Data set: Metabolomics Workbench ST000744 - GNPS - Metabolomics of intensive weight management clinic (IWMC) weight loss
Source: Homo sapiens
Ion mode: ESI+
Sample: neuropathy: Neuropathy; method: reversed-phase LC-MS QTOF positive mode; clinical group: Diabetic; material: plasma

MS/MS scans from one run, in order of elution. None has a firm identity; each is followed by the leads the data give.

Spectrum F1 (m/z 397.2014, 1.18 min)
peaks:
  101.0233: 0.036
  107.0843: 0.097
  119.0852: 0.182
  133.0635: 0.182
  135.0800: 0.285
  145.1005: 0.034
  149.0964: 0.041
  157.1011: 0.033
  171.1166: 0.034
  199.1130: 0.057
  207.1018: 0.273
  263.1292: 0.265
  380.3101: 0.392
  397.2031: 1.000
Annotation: Fragments: 263.1292 C15H19O4+, 207.1018 C12H15O3+, 135.0800 C9H11O+, 133.0635 C9H9O+, 119.0852 C9H11+, 107.0843 C8H11+. Best ion formula, uncertain: C24H29O5+. (p = 0.58).
Candidates for C24H30O6 [M+H-H2O]+, with the chance of each: Dimethyldibenzylidene sorbitol, Cc1ccc(C2OC3COC(c4ccc(C)c(C)c4)OC3C(C(O)CO)O2)cc1C, p=0.10; Cc1cc(C)cc(C2OC3COC(c4cc(C)cc(C)c4)OC3C(C(O)CO)O2)c1, p=0.03; none of these, p=0.87

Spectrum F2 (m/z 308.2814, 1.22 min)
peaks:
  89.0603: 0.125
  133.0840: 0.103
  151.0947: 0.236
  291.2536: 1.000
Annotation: Best ion formula, uncertain: C16H38NO4+. The call may need more than this one scan. (p = 0.64).
Candidates for C16H34O4 [M+NH4]+, with the chance of each: 2-[2-(2-decoxyethoxy)ethoxy]ethanol, CCCCCCCCCCOCCOCCOCCO, p=0.21; 2-[2-(2-decan-2-yloxyethoxy)ethoxy]ethanol, CCCCCCCCC(C)OCCOCCOCCO, p=0.10; none of these, p=0.69

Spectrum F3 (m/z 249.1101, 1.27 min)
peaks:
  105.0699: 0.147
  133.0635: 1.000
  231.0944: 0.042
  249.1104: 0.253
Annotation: Low-mass fragments fit 105.0699 C8H9+.

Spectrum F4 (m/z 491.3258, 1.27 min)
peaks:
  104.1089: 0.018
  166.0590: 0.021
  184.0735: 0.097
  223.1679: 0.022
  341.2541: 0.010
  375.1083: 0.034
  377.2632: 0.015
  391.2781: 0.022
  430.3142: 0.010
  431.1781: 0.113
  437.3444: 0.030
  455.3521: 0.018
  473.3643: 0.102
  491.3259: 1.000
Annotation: Best ion formula, uncertain: C24H48N2O6P+.

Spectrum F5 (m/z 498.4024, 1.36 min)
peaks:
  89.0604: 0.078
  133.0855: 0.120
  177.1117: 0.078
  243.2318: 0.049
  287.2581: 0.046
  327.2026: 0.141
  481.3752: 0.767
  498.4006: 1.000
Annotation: [M+NH4]+ of C25H52O8; a weak lead is CCCCCCCCCCCOCCOCCOCCOCCOCCOCCOCCO or something close to it. Likely class: Organooxygen compounds. (p = 0.52).
Candidates for C25H52O8 [M+NH4]+, with the chance of each: CCCCCCCCCCCOCCOCCOCCOCCOCCOCCOCCO, p=0.52; none of these, p=0.48

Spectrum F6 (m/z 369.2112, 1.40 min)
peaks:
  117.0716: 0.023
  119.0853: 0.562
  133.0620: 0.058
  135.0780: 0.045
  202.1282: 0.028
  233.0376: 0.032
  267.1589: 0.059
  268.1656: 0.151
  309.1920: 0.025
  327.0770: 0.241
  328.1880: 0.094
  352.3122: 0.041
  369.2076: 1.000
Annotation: Best ion formula, uncertain: C23H30ClN2+.

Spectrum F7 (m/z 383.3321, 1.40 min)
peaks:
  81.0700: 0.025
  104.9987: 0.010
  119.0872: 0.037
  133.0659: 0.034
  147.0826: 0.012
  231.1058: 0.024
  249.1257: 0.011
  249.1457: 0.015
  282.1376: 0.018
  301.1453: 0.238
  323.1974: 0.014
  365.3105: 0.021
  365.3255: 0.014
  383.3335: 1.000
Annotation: Best ion formula, uncertain: C27H43O+. The call may need more than this one scan.

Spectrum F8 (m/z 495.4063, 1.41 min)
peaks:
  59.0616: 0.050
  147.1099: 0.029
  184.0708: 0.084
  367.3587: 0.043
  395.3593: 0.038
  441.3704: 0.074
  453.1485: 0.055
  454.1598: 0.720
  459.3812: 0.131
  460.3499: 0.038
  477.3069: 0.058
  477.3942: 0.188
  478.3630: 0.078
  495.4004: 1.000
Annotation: Best ion formula, uncertain: C30H55O5+.

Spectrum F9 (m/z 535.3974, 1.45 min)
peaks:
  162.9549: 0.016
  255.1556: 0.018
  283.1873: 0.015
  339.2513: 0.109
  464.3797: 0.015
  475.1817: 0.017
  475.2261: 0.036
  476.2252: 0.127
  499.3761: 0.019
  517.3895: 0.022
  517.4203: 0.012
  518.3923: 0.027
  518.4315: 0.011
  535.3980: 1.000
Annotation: Best ion formula, uncertain: C30H56NaO6+. Another ion of the same compound would help confirm this.

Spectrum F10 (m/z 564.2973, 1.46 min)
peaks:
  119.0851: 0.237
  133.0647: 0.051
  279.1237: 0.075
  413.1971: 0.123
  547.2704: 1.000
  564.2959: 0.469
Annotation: Assigned ions: 547.2704 C33H39O7+, 413.1971 C24H29O6+, 279.1237 C15H19O5+, 133.0647 C9H9O+, 119.0851 C9H11+. Best ion formula, uncertain: C33H42NO7+. (p = 0.57)

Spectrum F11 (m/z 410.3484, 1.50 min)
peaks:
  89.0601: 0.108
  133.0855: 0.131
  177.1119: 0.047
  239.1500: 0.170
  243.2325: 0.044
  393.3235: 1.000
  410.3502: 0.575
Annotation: C21H48NO6+; most likely C21H44O6 as [M+NH4]+. No structure assigned.

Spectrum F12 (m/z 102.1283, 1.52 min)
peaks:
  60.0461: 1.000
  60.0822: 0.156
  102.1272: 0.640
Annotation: Best ion formula, uncertain: C6H16N+.

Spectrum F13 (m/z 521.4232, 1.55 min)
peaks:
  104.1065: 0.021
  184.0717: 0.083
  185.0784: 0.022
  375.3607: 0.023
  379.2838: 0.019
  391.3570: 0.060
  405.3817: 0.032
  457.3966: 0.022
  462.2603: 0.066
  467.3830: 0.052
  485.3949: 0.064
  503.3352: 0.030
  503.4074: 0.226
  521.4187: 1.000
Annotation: Mass differences fit H2O to 503.4074, C6H10O4 to 375.3607. Low-mass fragments fit 104.1065 C5H14NO+.

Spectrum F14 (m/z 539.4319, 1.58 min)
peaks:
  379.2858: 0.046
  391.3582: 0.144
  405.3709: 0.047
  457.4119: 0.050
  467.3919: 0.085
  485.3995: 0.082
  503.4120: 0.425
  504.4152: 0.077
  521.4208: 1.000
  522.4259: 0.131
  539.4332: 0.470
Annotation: Assigned ions: 521.4208 C32H57O5+, 503.4120 C32H55O4+, 391.3582 C26H47O2+. C32H59O6+; most likely C32H58O6 as [M+H]+. No structure assigned. (p = 0.72).
Candidates for C32H58O6 [M+H]+, with the chance of each: 13,20-dioxodotriacontanedioic acid, O=C(O)CCCCCCCCCCCC(=O)CCCCCCC(=O)CCCCCCCCCCCC(=O)O, p=0.11; none of these, p=0.89

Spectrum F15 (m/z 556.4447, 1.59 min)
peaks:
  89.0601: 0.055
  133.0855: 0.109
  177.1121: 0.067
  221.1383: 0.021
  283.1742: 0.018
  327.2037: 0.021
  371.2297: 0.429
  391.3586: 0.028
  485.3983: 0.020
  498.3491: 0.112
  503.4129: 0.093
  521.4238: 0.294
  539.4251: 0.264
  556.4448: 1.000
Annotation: Best ion formula, uncertain: C28H62NO9+. The call may need more than this one scan.

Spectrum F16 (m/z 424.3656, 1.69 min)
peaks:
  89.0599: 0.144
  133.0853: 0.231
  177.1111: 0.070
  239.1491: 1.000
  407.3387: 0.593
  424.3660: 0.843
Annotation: [M+NH4]+ of C22H46O6; probably Laureth-5, CCCCCCCCCCCCOCCOCCOCCOCCOCCO or a near isomer. Likely class: Organooxygen compounds. (p = 0.78).
Candidates for C22H46O6 [M+NH4]+, with the chance of each: Laureth-5, CCCCCCCCCCCCOCCOCCOCCOCCOCCO, p=0.78; CCCCCCCCCCC(C)OCCOCCOCCOCCOCCO, p=0.04; none of these, p=0.18

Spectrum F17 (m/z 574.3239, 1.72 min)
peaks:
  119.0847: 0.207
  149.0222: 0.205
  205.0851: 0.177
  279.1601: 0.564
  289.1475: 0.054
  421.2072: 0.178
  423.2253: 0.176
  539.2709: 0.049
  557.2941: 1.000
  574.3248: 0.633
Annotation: Formula candidates: C28H48NO11+ (score 0.54, explains 89%). Top candidate: [M+NH4]+ of C28H44O11. Under C28H48NO11+: fragment formulas: 557.2941 C28H45O11+, 279.1601 C16H23O4+, 119.0847 C9H11+. Mass differences fit NH3 to 557.2941.

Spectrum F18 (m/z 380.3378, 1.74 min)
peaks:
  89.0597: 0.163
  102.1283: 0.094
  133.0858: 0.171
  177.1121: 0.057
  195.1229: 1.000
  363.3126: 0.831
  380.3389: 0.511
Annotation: [M+NH4]+ of C20H42O5; probably 3,6,9,12-Tetraoxatetracosan-1-ol, CCCCCCCCCCCCOCCOCCOCCOCCO or a near isomer. Likely class: Organooxygen compounds. (p = 0.79).
Candidates for C20H42O5 [M+NH4]+, with the chance of each: 3,6,9,12-Tetraoxatetracosan-1-ol, CCCCCCCCCCCCOCCOCCOCCOCCO, p=0.79; 2-[2-[2-[2-(3-methylundecoxy)ethoxy]ethoxy]ethoxy]ethanol, CCCCCCCCC(C)CCOCCOCCOCCOCCO, p=0.04; none of these, p=0.17

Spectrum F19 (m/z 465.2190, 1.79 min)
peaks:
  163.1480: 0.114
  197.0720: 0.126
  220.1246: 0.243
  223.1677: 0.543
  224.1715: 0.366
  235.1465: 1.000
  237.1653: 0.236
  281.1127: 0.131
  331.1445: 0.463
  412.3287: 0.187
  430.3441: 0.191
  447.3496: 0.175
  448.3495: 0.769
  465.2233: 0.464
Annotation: Low-mass fragments fit 163.1480 C12H19+.

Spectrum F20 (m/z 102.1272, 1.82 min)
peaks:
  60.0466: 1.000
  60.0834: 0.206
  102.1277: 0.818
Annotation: Best ion formula, uncertain: C6H16N+.

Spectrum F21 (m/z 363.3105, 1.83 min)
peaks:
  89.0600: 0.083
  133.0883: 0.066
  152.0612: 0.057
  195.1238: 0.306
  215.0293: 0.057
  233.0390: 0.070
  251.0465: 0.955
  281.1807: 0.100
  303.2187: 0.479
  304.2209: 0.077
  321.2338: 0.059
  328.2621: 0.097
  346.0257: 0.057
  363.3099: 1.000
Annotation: Best ion formula, uncertain: C20H43O5+.

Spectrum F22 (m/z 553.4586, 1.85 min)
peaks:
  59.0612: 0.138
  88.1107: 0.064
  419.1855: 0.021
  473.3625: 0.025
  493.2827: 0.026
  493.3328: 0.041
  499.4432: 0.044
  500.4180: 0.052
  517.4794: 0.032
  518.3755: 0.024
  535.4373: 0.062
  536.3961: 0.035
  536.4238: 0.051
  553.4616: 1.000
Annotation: Mass differences fit HCl to 517.4794. Low-mass fragments fit 59.0612 C2H7N2+.

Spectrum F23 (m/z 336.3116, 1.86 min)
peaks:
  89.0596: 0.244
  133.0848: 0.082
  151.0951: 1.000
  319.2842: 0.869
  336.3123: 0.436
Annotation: Assigned ions: 319.2842 C18H39O4+, 151.0951 C6H15O4+. [M+NH4]+ of C18H38O4; probably Triethylene Glycol Monododecyl Ether, CCCCCCCCCCCCOCCOCCOCCO or a near isomer. Likely class: Organooxygen compounds. (p = 0.80).
Candidates for C18H38O4 [M+NH4]+, with the chance of each: Triethylene Glycol Monododecyl Ether, CCCCCCCCCCCCOCCOCCOCCO, p=0.80; 2-[2-[2-(10-methylundecoxy)ethoxy]ethoxy]ethanol, CC(C)CCCCCCCCCOCCOCCOCCO, p=0.03; none of these, p=0.17

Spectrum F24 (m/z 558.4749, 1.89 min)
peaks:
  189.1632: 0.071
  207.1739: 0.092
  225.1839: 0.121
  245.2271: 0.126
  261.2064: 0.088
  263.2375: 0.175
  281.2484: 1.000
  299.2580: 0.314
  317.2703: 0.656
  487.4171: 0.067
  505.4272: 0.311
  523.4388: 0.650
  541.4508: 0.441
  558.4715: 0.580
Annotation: Assigned ions: 317.2703 C18H37O4+, 281.2484 C18H33O2+. Best ion formula, uncertain: C32H64NO6+. (p = 0.89)

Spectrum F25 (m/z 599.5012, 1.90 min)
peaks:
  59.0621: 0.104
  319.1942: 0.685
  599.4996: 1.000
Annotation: Best ion formula, uncertain: C34H67N2O6+. Another ion of the same compound would help confirm this.

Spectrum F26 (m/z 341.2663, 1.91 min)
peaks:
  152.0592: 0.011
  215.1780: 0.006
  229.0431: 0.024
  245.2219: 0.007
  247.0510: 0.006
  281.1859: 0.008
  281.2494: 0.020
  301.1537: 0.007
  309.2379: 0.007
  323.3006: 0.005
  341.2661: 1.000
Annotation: Composition C18H38NaO4+; not identified further. Another ion of the same compound would help confirm this.

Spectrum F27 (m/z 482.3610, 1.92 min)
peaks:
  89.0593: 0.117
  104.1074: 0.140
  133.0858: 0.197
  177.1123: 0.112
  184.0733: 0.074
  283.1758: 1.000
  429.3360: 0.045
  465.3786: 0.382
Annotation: Best ion formula, uncertain: C24H53NO6P+.

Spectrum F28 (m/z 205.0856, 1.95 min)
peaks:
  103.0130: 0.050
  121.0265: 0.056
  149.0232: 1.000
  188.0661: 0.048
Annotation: Likely Monobutyl phthalate, CCCCOC(=O)c1ccccc1C(=O)O (C12H14O4, [M+H-H2O]+). Likely class: Benzene and substituted derivatives. (p = 0.77).
Candidates for C12H14O4 [M+H-H2O]+, with the chance of each: Monobutyl phthalate, CCCCOC(=O)c1ccccc1C(=O)O, p=0.77; none of these, p=0.23

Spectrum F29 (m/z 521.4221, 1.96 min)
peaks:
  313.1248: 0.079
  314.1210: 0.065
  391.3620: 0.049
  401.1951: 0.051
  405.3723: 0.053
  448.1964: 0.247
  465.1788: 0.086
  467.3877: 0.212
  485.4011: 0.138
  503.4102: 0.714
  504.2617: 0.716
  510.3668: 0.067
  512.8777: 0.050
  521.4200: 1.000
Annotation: C32H57O5+; most likely C32H56O5 as [M+H]+. No structure assigned.
